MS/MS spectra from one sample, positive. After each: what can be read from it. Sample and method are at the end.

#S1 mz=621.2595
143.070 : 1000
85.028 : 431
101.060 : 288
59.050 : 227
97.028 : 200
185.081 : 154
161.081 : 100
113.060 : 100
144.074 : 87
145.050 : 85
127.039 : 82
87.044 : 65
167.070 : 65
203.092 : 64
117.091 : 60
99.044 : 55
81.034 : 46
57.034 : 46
Ion formula probably C24H45O18+. (p = 0.78). Retention time: 0.5 min.
Assigned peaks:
  57.034 C3H5O+
  59.050 C3H7O+
  81.034 C5H5O+
  85.028 C4H5O2+
  87.044 C4H7O2+
  97.028 C5H5O2+
  99.044 C5H7O2+
  101.060 C5H9O2+
  113.060 C6H9O2+
  117.091 C6H13O2+
  127.039 C6H7O3+
  143.070 C7H11O3+
  145.050 C6H9O4+
  161.081 C7H13O4+
  167.070 C9H11O3+
  185.081 C9H13O4+
  203.092 C9H15O5+

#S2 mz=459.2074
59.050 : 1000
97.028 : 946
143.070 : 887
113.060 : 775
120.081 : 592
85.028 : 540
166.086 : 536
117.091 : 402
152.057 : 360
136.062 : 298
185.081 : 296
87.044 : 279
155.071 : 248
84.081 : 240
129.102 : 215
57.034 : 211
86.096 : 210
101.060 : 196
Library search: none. No formula scored well. Fragments with one fitting formula: 166.086 C9H12NO2+, 155.071 C8H11O3+, 143.070 C7H11O3+, 136.062 C5H6N5+, 129.102 C6H13N2O+, 120.081 C8H10N+, 117.091 C6H13O2+, 113.060 C6H9O2+, 101.060 C5H9O2+, 97.028 C5H5O2+, 87.044 C4H7O2+, 86.096 C5H12N+, 85.028 C4H5O2+, 84.081 C5H10N+, 59.050 C3H7O+, 57.034 C3H5O+. Possible markers: 136.062 (protonated adenine), 120.081 (phenylalanine immonium), 86.096 (leucine or isoleucine immonium). Retention time: 0.5 min.

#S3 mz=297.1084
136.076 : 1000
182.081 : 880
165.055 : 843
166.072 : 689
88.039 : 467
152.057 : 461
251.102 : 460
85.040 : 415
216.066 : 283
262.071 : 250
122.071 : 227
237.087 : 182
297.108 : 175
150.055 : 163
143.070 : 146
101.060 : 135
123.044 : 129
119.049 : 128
Tentatively Aspartyltyrosine, NC(CC(=O)O)C(=O)NC(Cc1ccc(O)cc1)C(=O)O or a related isomer (C13H16N2O6, [M+H]+). Likely class: Carboxylic acids and derivatives. (p = 0.58). Retention time: 0.5 min.
Assigned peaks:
  85.040 C3H5N2O+
  88.039 C3H6NO2+
  101.060 C5H9O2+
  119.049 C8H7O+
  123.044 C7H7O2+
  136.076 C8H10NO+
  143.070 C7H11O3+
  150.055 C8H8NO2+
  165.055 C9H9O3+
  182.081 C9H12NO3+
  216.066 C12H10NO3+
  237.087 C11H13N2O4+
  251.102 C12H15N2O4+
  262.071 C13H12NO5+
  297.108 precursor
Possible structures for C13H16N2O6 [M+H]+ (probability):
  Aspartyltyrosine, NC(CC(=O)O)C(=O)NC(Cc1ccc(O)cc1)C(=O)O: 58%
  NC(CC(=O)NC(Cc1ccc(O)cc1)C(=O)O)C(=O)O: 8%
  other: 34%

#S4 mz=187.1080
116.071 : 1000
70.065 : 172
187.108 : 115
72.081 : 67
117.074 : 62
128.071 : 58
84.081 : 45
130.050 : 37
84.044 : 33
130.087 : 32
[M+H]+ of C8H14N2O3; probably Alanyl-proline, CC(N)C(=O)N1CCCC1C(=O)O or a near isomer. Likely class: Carboxylic acids and derivatives. (p = 0.72). Retention time: 0.3 min.
Assigned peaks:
  70.065 C4H8N+
  72.081 C4H10N+
  84.081 C5H10N+
  116.071 C5H10NO2+
  128.071 C6H10NO2+
  187.108 precursor
Possible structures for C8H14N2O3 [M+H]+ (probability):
  Alanyl-proline, CC(N)C(=O)N1CCCC1C(=O)O: 72%
  other: 28%

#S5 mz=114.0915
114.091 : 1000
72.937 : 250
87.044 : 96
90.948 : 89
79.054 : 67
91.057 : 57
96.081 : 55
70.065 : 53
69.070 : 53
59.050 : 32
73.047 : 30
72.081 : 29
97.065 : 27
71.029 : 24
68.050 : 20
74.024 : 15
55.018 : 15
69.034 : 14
The ion is C6H12NO+. Retention time: 0.5 min.

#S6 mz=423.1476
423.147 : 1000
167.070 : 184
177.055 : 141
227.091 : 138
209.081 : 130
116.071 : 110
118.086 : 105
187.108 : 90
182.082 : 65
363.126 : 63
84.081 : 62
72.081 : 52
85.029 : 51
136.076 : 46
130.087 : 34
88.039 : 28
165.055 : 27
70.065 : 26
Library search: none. No formula scored well. Mass differences fit C2H4O2 to 363.126. Fragments with one fitting formula: 136.076 C8H10NO+, 130.087 C6H12NO2+, 118.086 C5H12NO2+, 116.071 C5H10NO2+, 88.039 C3H6NO2+, 85.029 C4H5O2+, 84.081 C5H10N+, 72.081 C4H10N+, 70.065 C4H8N+. Possible markers: 136.076 (tyrosine immonium), 84.081 (lysine or pipecolate immonium). Retention time: 0.3 min.

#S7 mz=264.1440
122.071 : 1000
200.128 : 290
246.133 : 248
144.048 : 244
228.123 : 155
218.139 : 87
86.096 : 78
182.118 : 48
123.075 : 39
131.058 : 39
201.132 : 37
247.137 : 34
Ion formula probably C11H22NO6+. Retention time: 0.4 min.

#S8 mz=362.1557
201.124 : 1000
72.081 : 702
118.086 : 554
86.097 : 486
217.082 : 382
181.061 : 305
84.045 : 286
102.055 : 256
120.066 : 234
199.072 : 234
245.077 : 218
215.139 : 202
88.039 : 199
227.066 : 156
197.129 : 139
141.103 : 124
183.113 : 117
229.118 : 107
Tentatively Glu-Asp-Val, CC(C)C(NC(=O)C(CC(=O)O)NC(=O)C(N)CCC(=O)O)C(=O)O or a related isomer (C14H23N3O8, [M+H]+). (p = 0.51). Retention time: 0.5 min.
Assigned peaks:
  72.081 C4H10N+
  84.045 C4H6NO+
  86.097 C5H12N+
  88.039 C3H6NO2+
  102.055 C4H8NO2+
  118.086 C5H12NO2+
  120.066 C4H10NO3+
  141.103 C7H13N2O+
  181.061 C8H9N2O3+
  183.113 C9H15N2O2+
  197.129 C10H17N2O2+
  199.072 C8H11N2O4+
  201.124 C9H17N2O3+
  215.139 C10H19N2O3+
  217.082 C8H13N2O5+
  227.066 C9H11N2O5+
  229.118 C10H17N2O4+
  245.077 C9H13N2O6+

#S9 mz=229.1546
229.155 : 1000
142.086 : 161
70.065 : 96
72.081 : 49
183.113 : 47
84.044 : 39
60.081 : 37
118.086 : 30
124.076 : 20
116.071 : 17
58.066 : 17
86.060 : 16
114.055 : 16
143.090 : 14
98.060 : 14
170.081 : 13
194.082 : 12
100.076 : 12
Tentatively Tmap, CC(C(=O)N1CCCC1C(=O)[O-])[N+](C)(C)C (C11H21N2O3, [M]+). Likely class: Carboxylic acids and derivatives. (p = 0.66). Retention time: 0.4 min.
Assigned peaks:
  58.066 C3H8N+
  60.081 C3H10N+
  70.065 C4H8N+
  72.081 C4H10N+
  84.044 C4H6NO+
  86.060 C4H8NO+
  98.060 C5H8NO+
  100.076 C5H10NO+
  114.055 C5H8NO2+
  116.071 C5H10NO2+
  118.086 C5H12NO2+
  124.076 C7H10NO+
  142.086 C7H12NO2+
  170.081 C8H12NO3+
  183.113 C9H15N2O2+
  229.155 precursor
Possible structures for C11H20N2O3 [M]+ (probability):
  Tmap, CC(C(=O)N1CCCC1C(=O)[O-])[N+](C)(C)C: 66%
  other: 34%

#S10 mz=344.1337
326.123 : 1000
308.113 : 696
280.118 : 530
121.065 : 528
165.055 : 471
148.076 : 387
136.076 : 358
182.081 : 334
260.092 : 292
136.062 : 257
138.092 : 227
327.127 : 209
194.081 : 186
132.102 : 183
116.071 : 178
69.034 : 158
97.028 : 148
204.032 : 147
[M+H]+ of C15H21NO8; probably N-Fructosyl tyrosine, O=C(O)C(Cc1ccc(O)cc1)NCC1(O)OC(CO)C(O)C1O or a near isomer. Likely class: Carboxylic acids and derivatives. (p = 0.78). Retention time: 0.4 min.
Assigned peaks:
  69.034 C4H5O+
  97.028 C5H5O2+
  116.071 C5H10NO2+
  121.065 C8H9O+
  132.102 C6H14NO2+
  136.076 C8H10NO+
  138.092 C8H12NO+
  148.076 C9H10NO+
  165.055 C9H9O3+
  182.081 C9H12NO3+
  194.081 C10H12NO3+
  260.092 C14H14NO4+
  280.118 C14H18NO5+
  308.113 C15H18NO6+
  326.123 C15H20NO7+
Possible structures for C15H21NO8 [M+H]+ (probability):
  N-Fructosyl tyrosine, O=C(O)C(Cc1ccc(O)cc1)NCC1(O)OC(CO)C(O)C1O: 32%
  N-(1-deoxy-fructopyranos-1-yl)-tyrosine betaine, O=C(O)C(Cc1ccc(O)cc1)NCC1(O)OCC(O)C(O)C1O: 19%
  O=C(O)C(Cc1ccc(O)cc1)NCC(=O)C(O)C(O)C(O)CO: 10%
  other: 39%

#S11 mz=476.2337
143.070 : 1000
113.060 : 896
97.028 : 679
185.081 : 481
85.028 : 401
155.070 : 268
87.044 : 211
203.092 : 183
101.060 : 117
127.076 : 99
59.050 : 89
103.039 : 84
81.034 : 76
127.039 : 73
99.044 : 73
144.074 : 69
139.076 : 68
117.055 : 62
Likely formula C18H34O13 ([M+NH4]+, ion C18H38NO13+). (p = 0.88). Retention time: 0.5 min.
Assigned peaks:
  59.050 C3H7O+
  81.034 C5H5O+
  85.028 C4H5O2+
  87.044 C4H7O2+
  97.028 C5H5O2+
  99.044 C5H7O2+
  101.060 C5H9O2+
  103.039 C4H7O3+
  113.060 C6H9O2+
  117.055 C5H9O3+
  127.039 C6H7O3+
  127.076 C7H11O2+
  139.076 C8H11O2+
  143.070 C7H11O3+
  155.070 C8H11O3+
  185.081 C9H13O4+
  203.092 C9H15O5+

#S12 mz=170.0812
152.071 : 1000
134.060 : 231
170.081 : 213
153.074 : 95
[M+H]+ of C8H11NO3, probably pyridoxine, Cc1ncc(CO)c(CO)c1O. Likely class: Pyridines and derivatives. (p = 0.90). Retention time: 0.3 min.
Assigned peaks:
  134.060 C8H8NO+
  152.071 C8H10NO2+
  170.081 precursor
Possible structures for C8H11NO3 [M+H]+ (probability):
  pyridoxine, Cc1ncc(CO)c(CO)c1O: 90%
  other: 10%

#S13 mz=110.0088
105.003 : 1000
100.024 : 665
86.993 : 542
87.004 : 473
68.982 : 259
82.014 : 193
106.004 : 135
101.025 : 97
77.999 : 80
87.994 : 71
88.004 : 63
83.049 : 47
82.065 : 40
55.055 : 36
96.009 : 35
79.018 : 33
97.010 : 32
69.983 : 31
Reads as magnesium adduct ion (MgC3H4NO2+). (p = 0.96). Retention time: 0.3 min.

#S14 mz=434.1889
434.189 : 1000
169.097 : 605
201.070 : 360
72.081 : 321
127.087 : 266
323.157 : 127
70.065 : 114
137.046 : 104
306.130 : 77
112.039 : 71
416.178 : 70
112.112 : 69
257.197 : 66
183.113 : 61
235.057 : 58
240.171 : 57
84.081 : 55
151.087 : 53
Likely formula C17H31N5O4S2 ([M+H]+, ion C17H32N5O4S2+). Likely class: Carboxylic acids and derivatives. (p = 0.87). Retention time: 0.4 min.
Assigned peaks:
  70.065 C4H8N+
  72.081 C4H10N+
  84.081 C5H10N+
  112.039 C5H6NO2+
  112.112 C7H14N+
  127.087 C6H11N2O+
  151.087 C8H11N2O+
  169.097 C8H13N2O2+
  183.113 C9H15N2O2+
  240.171 C12H22N3O2+
  257.197 C12H25N4O2+
  306.130 C12H24N3O2S2+
  323.157 C12H27N4O2S2+
  416.178 C17H30N5O3S2+
  434.189 precursor

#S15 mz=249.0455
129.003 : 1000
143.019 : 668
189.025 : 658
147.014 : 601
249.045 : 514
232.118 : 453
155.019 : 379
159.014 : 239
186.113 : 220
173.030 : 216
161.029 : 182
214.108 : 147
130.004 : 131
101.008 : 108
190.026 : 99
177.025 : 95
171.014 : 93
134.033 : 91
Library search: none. No formula scored well. Mass differences fit C2H4O2 to 189.025. Retention time: 0.3 min.

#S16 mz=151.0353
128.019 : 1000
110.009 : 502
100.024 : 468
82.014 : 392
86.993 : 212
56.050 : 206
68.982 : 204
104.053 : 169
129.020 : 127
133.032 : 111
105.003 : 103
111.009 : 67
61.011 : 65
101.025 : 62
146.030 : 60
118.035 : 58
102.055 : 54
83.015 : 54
Reads as magnesium adduct ion (MgC5H7N2O2+). A better scan would help confirm this. (p = 0.77). Retention time: 0.3 min.

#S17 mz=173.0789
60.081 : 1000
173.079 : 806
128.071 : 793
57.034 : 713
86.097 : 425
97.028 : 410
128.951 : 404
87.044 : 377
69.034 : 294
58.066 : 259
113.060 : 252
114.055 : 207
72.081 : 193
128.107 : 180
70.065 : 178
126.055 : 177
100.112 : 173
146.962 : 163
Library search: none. No formula scored well. Fragments with one fitting formula: 128.071 C6H10NO2+, 126.055 C6H8NO2+, 114.055 C5H8NO2+, 97.028 C5H5O2+, 70.065 C4H8N+. Possible markers: 70.065 (proline immonium). Retention time: 0.4 min.

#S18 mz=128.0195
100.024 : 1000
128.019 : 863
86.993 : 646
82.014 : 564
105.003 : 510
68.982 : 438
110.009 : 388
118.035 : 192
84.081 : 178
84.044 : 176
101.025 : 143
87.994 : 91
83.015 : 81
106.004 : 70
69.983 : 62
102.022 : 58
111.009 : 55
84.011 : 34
Reads as magnesium adduct ion (MgC3H6NO3+). (p = 0.73). Retention time: 0.2 min.

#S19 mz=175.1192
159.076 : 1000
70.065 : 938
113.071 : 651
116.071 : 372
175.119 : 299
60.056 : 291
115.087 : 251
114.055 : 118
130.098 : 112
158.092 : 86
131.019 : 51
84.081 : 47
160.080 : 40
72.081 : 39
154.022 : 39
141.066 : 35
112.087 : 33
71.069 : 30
[M+H]+ of C6H14N4O2, probably Arginine, NC(N)=NCCCC(N)C(=O)O. Likely class: Carboxylic acids and derivatives. (p = 0.87). Retention time: 0.2 min.
Assigned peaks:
  70.065 C4H8N+
  84.081 C5H10N+
  113.071 C5H9N2O+
  114.055 C5H8NO2+
  115.087 C5H11N2O+
  116.071 C5H10NO2+ (*CCCC(N)C(=O)O)
  130.098 C5H12N3O+
  158.092 C6H12N3O2+
  175.119 precursor
Possible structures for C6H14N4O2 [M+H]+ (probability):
  Arginine, NC(N)=NCCCC(N)C(=O)O: 87%
  other: 13%

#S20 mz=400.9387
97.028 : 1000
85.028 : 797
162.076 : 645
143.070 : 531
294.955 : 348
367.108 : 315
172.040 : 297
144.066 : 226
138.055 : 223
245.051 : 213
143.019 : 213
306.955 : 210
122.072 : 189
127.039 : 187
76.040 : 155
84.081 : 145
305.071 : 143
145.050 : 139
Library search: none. No formula scored well. Fragments with one fitting formula: 162.076 C6H12NO4+, 145.050 C6H9O4+, 144.066 C6H10NO3+, 143.070 C7H11O3+, 138.055 C7H8NO2+, 127.039 C6H7O3+, 122.072 C6H8N3+, 97.028 C5H5O2+, 85.028 C4H5O2+, 84.081 C5H10N+, 76.040 C2H6NO2+. Retention time: 0.2 min.

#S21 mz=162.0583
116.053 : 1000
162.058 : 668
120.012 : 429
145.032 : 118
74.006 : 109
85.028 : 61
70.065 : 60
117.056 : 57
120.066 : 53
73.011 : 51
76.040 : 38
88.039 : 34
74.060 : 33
Tentatively S-allyl-L-cysteine, C=CCSCC(N)C(=O)O (C6H11NO2S, [M+H]+). Likely class: Carboxylic acids and derivatives. (p = 0.57). Retention time: 0.3 min.
Assigned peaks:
  70.065 C4H8N+
  73.011 C3H5S+
  74.006 C2H4NS+
  85.028 C4H5O2+
  116.053 C5H10NS+
  120.012 C3H6NO2S+
  145.032 C6H9O2S+
  162.058 precursor
Possible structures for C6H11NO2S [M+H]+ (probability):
  S-allyl-L-cysteine, C=CCSCC(N)C(=O)O: 57%
  6-methylthiomorpholine-3-carboxylic acid, CC1CNC(C(=O)O)CS1: 5%
  5-methylthiomorpholine-3-carboxylic acid, CC1CSCC(C(=O)O)N1: 3%
  other: 35%

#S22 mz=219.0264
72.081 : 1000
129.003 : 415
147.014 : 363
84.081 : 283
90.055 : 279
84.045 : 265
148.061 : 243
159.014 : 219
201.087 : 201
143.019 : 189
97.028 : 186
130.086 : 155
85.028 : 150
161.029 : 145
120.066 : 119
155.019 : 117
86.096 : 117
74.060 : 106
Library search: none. No formula scored well. Fragments with one fitting formula: 97.028 C5H5O2+, 90.055 C3H8NO2+, 85.028 C4H5O2+, 84.045 C4H6NO+, 74.060 C3H8NO+. Possible markers: 84.045 (glutamate or glutamine fragment). Retention time: 0.3 min.

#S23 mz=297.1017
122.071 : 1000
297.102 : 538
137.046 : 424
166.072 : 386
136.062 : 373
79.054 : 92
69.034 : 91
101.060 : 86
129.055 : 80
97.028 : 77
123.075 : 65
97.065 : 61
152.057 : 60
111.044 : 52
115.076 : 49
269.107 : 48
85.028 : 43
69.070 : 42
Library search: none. No formula scored well. Fragments with one fitting formula: 137.046 C5H5N4O+, 129.055 C6H9O3+, 122.071 C6H8N3+, 111.044 C6H7O2+, 101.060 C5H9O2+, 97.065 C6H9O+, 97.028 C5H5O2+, 79.054 C6H7+, 69.034 C4H5O+. Retention time: 0.4 min.

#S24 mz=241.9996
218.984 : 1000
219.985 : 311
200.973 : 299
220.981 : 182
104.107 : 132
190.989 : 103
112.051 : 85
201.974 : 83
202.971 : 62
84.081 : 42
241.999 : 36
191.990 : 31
Reads as inorganic or metal-containing ion. (p = 0.80). Retention time: 0.2 min.

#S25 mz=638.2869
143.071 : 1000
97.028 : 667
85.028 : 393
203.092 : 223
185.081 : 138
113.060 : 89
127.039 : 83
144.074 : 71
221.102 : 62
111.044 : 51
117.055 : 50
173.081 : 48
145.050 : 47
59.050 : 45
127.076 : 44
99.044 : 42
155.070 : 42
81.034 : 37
Likely formula C24H44O18 ([M+NH4]+, ion C24H48NO18+). Likely class: Organooxygen compounds. (p = 0.89). Retention time: 0.4 min.
Assigned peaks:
  59.050 C3H7O+
  85.028 C4H5O2+
  97.028 C5H5O2+
  99.044 C5H7O2+
  111.044 C6H7O2+
  113.060 C6H9O2+
  117.055 C5H9O3+
  127.039 C6H7O3+
  127.076 C7H11O2+
  143.071 C7H11O3+
  145.050 C6H9O4+
  155.070 C8H11O3+
  173.081 C8H13O4+
  185.081 C9H13O4+
  203.092 C9H15O5+
  221.102 C9H17O6+
